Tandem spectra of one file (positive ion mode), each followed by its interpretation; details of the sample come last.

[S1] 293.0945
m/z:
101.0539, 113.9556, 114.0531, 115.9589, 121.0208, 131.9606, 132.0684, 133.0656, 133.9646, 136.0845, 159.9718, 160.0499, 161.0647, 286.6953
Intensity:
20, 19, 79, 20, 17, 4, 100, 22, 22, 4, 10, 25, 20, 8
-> Likely EDTA, O=C(O)CN(CCN(CC(=O)O)CC(=O)O)CC(=O)O (C10H16N2O8, [M+H]+). RT 3.6 min.

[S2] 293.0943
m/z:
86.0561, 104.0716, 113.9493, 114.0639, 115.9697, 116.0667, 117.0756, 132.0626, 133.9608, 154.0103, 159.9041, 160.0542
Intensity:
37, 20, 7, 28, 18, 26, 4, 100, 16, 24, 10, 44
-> Tentative composition C10H17N2O8+. RT 3.7 min.

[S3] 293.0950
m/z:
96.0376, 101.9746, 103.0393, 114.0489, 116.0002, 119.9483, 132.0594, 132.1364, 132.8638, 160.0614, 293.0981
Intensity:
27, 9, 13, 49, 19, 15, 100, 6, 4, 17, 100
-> The ion is C10H17N2O8+. Much of the strong signal is not assigned to this ion. RT 3.7 min.

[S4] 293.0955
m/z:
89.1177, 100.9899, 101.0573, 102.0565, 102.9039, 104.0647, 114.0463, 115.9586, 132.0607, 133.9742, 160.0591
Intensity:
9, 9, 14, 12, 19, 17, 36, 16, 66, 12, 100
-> [M+H]+ of C10H16N2O8; best candidate, uncertain: EDTA, O=C(O)CN(CCN(CC(=O)O)CC(=O)O)CC(=O)O. Much of the strong signal is not assigned to this ion. RT 3.7 min.

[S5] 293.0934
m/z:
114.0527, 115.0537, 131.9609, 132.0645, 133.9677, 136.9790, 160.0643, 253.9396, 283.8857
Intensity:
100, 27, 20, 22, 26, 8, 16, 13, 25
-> The ion is C10H17N2O8+. A better scan would help confirm this. RT 3.7 min.

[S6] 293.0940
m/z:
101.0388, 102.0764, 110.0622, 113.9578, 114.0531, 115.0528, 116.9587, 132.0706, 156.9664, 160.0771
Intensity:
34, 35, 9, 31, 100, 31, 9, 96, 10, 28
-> Tentative composition C10H17N2O8+. A better scan would help confirm this. RT 3.7 min.

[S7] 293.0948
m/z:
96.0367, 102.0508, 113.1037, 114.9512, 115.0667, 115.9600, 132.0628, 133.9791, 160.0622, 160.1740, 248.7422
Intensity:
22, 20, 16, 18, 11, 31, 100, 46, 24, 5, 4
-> The ion is C10H17N2O8+. Much of the strong signal is not assigned to this ion. RT 3.8 min.

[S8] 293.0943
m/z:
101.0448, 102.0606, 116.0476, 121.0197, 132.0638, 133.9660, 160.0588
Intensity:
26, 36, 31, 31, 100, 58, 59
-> [M+H]+ of C10H16N2O8; best candidate, uncertain: EDTA, O=C(O)CN(CCN(CC(=O)O)CC(=O)O)CC(=O)O. RT 3.9 min.

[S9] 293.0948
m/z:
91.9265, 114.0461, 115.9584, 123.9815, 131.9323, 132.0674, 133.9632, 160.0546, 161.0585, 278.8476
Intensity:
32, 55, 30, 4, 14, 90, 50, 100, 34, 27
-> The ion is C10H17N2O8+. Much of the strong signal is not assigned to this ion. RT 3.9 min.

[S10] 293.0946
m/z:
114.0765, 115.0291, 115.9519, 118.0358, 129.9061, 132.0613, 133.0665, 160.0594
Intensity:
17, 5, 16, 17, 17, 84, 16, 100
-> [M+H]+ of C10H16N2O8; best candidate, uncertain: EDTA, O=C(O)CN(CCN(CC(=O)O)CC(=O)O)CC(=O)O. RT 3.9 min.

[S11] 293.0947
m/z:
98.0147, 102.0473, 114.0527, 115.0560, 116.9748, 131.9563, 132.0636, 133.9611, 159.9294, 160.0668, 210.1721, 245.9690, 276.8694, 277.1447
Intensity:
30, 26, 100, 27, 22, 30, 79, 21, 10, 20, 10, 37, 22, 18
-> The ion is C10H17N2O8+. A better scan would help confirm this. RT 4.0 min.

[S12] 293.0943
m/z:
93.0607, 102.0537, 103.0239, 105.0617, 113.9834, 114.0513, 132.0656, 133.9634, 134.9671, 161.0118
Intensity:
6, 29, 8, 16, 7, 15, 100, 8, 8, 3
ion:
-, C4H8NO2+, -, -, -, -, C5H10NO3+, -, -, -
-> Likely EDTA, O=C(O)CN(CCN(CC(=O)O)CC(=O)O)CC(=O)O (C10H16N2O8, [M+H]+). Estimated probability 0.72. RT 4.0 min.
Structure candidates for C10H16N2O8 [M+H]+, most likely first: 72% EDTA, O=C(O)CN(CCN(CC(=O)O)CC(=O)O)CC(=O)O | 5% O=CC(O)N(CCN(CC(=O)O)CC(=O)O)CC(=O)O | 5% CC(=O)ON(CCN(CC(=O)O)CC(=O)O)CC(=O)O | 4% O=COCN(CCN(CC(=O)O)CC(=O)O)CC(=O)O | 14% not listed

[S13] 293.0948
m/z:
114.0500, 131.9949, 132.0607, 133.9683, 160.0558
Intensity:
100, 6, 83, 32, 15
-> The ion is C10H17N2O8+. Much of the strong signal is not assigned to this ion. RT 4.0 min.

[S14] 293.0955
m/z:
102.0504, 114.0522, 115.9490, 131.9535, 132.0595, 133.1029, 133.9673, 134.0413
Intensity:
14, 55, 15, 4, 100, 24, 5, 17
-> Likely EDTA, O=C(O)CN(CCN(CC(=O)O)CC(=O)O)CC(=O)O (C10H16N2O8, [M+H]+). Much of the strong signal is not assigned to this ion. RT 4.1 min.

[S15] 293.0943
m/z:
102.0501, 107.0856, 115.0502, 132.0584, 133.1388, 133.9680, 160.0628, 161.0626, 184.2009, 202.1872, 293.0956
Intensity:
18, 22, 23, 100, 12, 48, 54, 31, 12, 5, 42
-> The ion is C10H17N2O8+. A better scan would help confirm this. RT 4.1 min.

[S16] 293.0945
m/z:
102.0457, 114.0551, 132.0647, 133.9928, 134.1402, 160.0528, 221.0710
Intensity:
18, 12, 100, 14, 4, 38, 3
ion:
C8H6+•, C5H8NO2+, C5H10NO3+, -, -, -, -
-> Likely EDTA, O=C(O)CN(CCN(CC(=O)O)CC(=O)O)CC(=O)O (C10H16N2O8, [M+H]+). Class: Carboxylic acids and derivatives. A better scan would help confirm this. Estimated probability 0.80. RT 4.1 min.
Structure candidates for C10H16N2O8 [M+H]+, most likely first: 80% EDTA, O=C(O)CN(CCN(CC(=O)O)CC(=O)O)CC(=O)O | 20% not listed

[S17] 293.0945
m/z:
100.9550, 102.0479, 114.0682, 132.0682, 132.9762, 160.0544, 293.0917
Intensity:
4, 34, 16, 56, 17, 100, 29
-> Tentative composition C10H17N2O8+. Much of the strong signal is not assigned to this ion. RT 4.2 min.

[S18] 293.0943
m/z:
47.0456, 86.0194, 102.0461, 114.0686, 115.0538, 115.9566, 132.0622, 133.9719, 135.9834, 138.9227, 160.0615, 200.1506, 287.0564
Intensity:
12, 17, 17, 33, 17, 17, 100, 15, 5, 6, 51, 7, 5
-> The ion is C10H17N2O8+. RT 4.3 min.

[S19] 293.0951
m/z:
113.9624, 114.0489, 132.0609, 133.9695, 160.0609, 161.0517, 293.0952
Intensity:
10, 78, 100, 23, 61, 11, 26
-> The ion is C10H17N2O8+. A better scan would help confirm this. Much of the strong signal is not assigned to this ion. RT 4.4 min.

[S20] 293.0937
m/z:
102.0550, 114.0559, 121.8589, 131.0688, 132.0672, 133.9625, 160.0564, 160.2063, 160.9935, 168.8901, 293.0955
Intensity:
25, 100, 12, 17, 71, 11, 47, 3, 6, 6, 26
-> Tentative composition C10H17N2O8+. A better scan would help confirm this. RT 4.4 min.

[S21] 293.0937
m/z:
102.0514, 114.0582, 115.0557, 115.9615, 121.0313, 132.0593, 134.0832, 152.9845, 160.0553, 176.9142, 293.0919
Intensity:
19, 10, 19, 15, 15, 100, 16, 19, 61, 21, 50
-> [M+H]+ of C10H16N2O8; best candidate, uncertain: EDTA, O=C(O)CN(CCN(CC(=O)O)CC(=O)O)CC(=O)O. Much of the strong signal is not assigned to this ion. RT 4.5 min.

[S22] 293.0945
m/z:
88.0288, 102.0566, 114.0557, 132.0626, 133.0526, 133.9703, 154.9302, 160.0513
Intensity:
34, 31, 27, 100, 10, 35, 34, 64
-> The ion is C10H17N2O8+. A better scan would help confirm this. RT 4.5 min.

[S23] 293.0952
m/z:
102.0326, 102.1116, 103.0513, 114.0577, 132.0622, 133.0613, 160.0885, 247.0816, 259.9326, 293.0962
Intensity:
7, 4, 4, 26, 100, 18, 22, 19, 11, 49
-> The ion is C10H17N2O8+. A better scan would help confirm this. RT 4.5 min.

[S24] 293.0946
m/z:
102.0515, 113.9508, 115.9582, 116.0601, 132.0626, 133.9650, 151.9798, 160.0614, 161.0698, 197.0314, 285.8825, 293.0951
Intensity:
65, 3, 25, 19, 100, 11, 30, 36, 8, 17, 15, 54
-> The ion is C10H17N2O8+. RT 4.5 min.

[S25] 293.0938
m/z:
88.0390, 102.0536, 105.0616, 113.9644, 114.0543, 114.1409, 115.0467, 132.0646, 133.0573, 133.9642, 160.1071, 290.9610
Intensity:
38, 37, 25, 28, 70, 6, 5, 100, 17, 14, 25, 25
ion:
C3H6NO2+, C4H8NO2+, -, -, C5H8NO2+, -, -, C5H10NO3+, -, -, -, -
-> [M+H]+ of C10H16N2O8; best candidate, uncertain: EDTA, O=C(O)CN(CCN(CC(=O)O)CC(=O)O)CC(=O)O. A better scan would help confirm this. Estimated probability 0.63. RT 4.6 min.
Structure candidates for C10H16N2O8 [M+H]+, most likely first: 63% EDTA, O=C(O)CN(CCN(CC(=O)O)CC(=O)O)CC(=O)O | 4% O=COCN(CCN(CC(=O)O)CC(=O)O)CC(=O)O | 4% O=CC(O)N(CCN(CC(=O)O)CC(=O)O)CC(=O)O | 29% not listed

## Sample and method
MS platform: micrOTOF-Q II
Run type: blank
Dataset: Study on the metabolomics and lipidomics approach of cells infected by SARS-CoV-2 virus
